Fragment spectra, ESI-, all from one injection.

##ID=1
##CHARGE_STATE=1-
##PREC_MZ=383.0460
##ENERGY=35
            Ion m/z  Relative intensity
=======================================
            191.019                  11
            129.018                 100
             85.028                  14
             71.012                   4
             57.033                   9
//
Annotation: Composition C12H15O14-; not identified further. This ion alone may not settle the call. Observed at 334 s.

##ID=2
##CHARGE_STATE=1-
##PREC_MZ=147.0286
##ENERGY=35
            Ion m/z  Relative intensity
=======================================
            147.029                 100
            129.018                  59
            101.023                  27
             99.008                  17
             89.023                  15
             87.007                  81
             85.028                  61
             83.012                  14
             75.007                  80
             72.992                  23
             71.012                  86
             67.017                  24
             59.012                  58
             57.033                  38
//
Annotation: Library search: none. No formula scored well. Mass differences fit H2O to 129.018, CH2O2 to 101.023, C2H4O2 to 87.007, CH2O2 + H2O to 83.012. Observed at 341 s.

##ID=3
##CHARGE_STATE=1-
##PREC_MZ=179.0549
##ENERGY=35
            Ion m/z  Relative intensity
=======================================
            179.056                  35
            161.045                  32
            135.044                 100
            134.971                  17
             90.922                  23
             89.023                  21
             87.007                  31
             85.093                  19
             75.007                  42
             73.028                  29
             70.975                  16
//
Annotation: Composition C6H11O6-; not identified further. A better scan would help confirm this. Observed at 341 s.

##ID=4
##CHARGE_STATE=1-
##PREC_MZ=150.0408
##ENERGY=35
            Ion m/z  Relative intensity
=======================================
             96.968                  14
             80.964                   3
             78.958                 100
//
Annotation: Tentative composition C4H8NO5-. A better scan would help confirm this. Some main peaks are unassigned, so the spectrum may be mixed. Observed at 344 s.

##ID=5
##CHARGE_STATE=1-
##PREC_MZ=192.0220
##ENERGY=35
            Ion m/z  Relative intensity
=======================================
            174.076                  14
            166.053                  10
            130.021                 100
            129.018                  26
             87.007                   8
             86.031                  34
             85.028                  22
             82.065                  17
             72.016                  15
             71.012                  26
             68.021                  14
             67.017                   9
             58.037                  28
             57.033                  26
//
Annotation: Tentative composition C6H7O7-. What was isolated is the M+1 isotope of that ion. Observed at 347 s.

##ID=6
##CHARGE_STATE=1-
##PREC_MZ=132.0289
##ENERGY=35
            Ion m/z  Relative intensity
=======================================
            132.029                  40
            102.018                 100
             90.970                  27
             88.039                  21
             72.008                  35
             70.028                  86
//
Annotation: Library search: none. No formula scored well. Mass differences fit CH2O to 102.018, CO2 to 88.039, C2H4O2 to 72.008. Observed at 350 s.

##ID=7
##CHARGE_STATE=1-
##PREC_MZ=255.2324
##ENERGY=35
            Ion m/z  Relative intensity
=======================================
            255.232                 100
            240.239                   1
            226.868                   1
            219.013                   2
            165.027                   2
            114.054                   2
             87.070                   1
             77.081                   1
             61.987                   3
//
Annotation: Tentative composition C16H31O2-. Observed at 353 s.

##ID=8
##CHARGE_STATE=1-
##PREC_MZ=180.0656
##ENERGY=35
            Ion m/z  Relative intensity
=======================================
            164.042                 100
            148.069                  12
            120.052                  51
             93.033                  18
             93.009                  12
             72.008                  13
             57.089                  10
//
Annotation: Composition C9H10NO3-; not identified further. A better scan would help confirm this. Some main peaks are unassigned, so the spectrum may be mixed. Observed at 354 s.

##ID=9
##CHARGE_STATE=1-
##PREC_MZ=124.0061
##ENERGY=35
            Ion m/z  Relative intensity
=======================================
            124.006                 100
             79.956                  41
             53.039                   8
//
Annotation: Reads as inorganic or metal-containing ion. A better scan would help confirm this. The spectrum may be mixed. Observed at 356 s.

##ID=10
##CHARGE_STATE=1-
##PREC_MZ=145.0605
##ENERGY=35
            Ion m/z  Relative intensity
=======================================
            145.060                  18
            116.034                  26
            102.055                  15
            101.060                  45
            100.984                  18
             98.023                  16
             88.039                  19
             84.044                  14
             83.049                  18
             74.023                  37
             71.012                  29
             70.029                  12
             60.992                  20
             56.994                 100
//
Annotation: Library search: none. No formula scored well. The spectrum may be mixed. Observed at 357 s.

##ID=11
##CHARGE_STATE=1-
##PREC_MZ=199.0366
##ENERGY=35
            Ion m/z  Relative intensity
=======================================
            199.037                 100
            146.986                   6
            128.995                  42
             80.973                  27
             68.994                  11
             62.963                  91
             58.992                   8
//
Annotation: Tentative composition C5H12O6P-. Observed at 360 s.

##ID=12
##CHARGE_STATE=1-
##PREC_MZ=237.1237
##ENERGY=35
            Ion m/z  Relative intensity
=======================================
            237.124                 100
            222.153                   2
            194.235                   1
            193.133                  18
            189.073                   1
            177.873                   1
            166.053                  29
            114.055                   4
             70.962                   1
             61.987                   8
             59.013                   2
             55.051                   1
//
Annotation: Tentative composition C12H17N2O3-. A better scan would help confirm this. Observed at 360 s.

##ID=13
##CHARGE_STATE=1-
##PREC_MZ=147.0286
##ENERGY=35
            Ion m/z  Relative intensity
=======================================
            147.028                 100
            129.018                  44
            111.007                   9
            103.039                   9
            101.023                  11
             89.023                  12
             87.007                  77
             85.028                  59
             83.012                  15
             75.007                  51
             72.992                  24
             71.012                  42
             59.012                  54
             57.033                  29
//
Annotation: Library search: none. No formula scored well. Mass differences fit H2O to 129.018, CH2O2 to 101.023, C2H4O2 to 87.007, CH2O2 + H2O to 83.012. Observed at 366 s.

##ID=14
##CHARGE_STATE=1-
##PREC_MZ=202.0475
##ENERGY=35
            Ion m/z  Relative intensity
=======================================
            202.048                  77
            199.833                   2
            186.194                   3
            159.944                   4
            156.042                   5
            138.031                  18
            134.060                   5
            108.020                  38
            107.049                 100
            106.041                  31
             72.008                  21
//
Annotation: Composition C9H9NNaO3-; not identified further. This ion alone may not settle the call. Observed at 366 s.

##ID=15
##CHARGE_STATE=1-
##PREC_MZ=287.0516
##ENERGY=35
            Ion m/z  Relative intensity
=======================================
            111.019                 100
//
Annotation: Tentative composition C10H11N2O8-. Observed at 369 s.

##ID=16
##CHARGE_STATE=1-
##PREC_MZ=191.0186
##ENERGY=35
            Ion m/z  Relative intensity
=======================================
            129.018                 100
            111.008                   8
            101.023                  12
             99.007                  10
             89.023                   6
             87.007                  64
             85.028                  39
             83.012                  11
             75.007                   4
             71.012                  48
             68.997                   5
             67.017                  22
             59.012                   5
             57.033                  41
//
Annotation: Composition C6H7O7-; not identified further. Observed at 372 s.

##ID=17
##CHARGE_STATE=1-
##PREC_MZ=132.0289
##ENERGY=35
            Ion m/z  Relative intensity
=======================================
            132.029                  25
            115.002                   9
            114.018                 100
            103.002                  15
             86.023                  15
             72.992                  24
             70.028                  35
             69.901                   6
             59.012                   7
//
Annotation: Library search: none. No formula scored well. Mass differences fit H2O to 114.018, CH2O2 to 86.023. Observed at 376 s.

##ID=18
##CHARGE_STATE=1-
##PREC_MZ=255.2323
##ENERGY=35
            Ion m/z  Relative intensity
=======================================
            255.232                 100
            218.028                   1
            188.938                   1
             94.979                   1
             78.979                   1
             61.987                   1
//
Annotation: Tentative composition C16H31O2-. Observed at 379 s.

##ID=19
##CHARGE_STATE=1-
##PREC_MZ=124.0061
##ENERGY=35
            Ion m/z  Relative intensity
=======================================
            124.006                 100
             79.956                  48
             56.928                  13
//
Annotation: Reads as inorganic or metal-containing ion. A better scan would help confirm this. The spectrum may be mixed. Observed at 382 s.

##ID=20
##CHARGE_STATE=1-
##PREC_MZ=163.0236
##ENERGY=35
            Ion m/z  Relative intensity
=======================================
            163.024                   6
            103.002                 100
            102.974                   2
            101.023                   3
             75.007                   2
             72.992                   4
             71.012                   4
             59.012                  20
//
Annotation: Composition C5H7O6-; not identified further. Observed at 389 s.

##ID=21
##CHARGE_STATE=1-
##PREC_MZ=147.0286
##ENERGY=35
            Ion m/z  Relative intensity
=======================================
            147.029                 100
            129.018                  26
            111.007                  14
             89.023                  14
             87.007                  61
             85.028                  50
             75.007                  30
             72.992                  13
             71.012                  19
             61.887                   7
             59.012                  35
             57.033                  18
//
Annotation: Composition C5H7O5-; not identified further. Observed at 392 s.

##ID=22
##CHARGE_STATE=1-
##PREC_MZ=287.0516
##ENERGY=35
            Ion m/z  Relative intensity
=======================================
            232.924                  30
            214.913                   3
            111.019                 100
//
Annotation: Tentative composition C10H11N2O8-. A better scan would help confirm this. Observed at 395 s.

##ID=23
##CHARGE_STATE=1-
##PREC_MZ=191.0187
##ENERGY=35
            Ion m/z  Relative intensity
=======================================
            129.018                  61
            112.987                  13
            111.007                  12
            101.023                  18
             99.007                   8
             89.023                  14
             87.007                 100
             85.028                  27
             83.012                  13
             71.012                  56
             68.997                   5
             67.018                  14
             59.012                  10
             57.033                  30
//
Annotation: Composition C6H7O7-; not identified further. Observed at 395 s.

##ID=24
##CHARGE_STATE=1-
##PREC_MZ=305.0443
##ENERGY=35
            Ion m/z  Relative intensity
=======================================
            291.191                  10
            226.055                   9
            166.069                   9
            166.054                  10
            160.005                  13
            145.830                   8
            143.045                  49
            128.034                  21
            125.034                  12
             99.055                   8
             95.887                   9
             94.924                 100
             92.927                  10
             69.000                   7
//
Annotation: Tentative composition C10H13N2O7S-. A better scan would help confirm this. Some main peaks are unassigned, so the spectrum may be mixed. Observed at 396 s.

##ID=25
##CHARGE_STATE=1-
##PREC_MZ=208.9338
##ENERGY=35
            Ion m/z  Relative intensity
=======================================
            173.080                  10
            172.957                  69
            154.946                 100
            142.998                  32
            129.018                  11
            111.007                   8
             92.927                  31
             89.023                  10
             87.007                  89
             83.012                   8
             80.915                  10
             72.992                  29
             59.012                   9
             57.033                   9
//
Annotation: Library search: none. No formula scored well. Mass differences fit HCl to 172.957. Observed at 402 s.

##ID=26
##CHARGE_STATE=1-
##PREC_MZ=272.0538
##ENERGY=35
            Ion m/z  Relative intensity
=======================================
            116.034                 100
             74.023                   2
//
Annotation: Tentative composition C8H15ClNO7-. Observed at 405 s.

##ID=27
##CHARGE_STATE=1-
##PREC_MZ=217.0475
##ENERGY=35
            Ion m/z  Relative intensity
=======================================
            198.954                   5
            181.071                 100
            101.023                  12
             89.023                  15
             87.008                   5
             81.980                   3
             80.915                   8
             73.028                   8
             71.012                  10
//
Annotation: Tentative composition C6H14ClO6-. A better scan would help confirm this. Observed at 405 s.

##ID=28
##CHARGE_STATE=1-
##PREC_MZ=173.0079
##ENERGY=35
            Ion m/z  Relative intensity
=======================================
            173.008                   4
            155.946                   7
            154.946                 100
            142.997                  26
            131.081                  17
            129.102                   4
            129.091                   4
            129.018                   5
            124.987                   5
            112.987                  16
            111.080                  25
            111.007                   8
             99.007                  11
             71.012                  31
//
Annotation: Composition C6H5O6-; not identified further. A better scan would help confirm this. Some main peaks are unassigned, so the spectrum may be mixed. The spectrum may be mixed. Observed at 408 s.

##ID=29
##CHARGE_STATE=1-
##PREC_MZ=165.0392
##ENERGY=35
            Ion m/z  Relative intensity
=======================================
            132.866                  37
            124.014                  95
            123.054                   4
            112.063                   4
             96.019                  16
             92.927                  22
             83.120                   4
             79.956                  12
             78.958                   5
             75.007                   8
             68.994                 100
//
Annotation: Composition C5H9O6-; not identified further. A better scan would help confirm this. Some main peaks are unassigned, so the spectrum may be mixed. Observed at 411 s.

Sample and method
Species: Mus musculus
Acquired on: Thermo Q Exactive Orbitrap
Health: normal pregnancy (euglycemic)
Treatment: 13C-glucose infusion of dam for 3 hours
Genotype: wild type dam
Material: fetal brain
Time: embryonic day 10
Sample: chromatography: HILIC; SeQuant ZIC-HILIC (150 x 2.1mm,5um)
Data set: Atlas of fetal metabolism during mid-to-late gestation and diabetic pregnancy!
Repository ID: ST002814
